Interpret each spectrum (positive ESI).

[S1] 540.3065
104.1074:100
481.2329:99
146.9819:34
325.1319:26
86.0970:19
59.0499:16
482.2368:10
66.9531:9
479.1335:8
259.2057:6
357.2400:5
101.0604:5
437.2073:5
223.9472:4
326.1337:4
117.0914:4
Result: A weak lead: LPC 18:3, C26H48NO7P, [M+Na]+. Estimated probability 0.52. Eluted at 18.7 min.

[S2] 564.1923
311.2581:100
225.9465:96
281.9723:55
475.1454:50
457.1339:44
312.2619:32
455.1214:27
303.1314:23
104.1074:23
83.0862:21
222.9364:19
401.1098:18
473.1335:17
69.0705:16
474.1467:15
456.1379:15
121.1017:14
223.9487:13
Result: Small ions: 121.1017 C9H13+, 104.1074 C5H14NO+, 83.0862 C6H11+, 69.0705 C5H9+. No formula scored well. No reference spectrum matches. Eluted at 18.7 min.

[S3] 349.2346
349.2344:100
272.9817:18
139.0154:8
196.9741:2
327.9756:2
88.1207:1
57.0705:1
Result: Ion formula C19H34NaO4+; adduct and structure open. This ion alone may not settle the call. Eluted at 18.7 min.

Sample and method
Organism or sample type: Bathymodiolus puteoserpentis
Acquired on: Q Exactive
Preparation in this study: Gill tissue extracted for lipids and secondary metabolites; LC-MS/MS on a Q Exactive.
Sample metadata: material: gill tissue
Project: Bathymodiolus comp
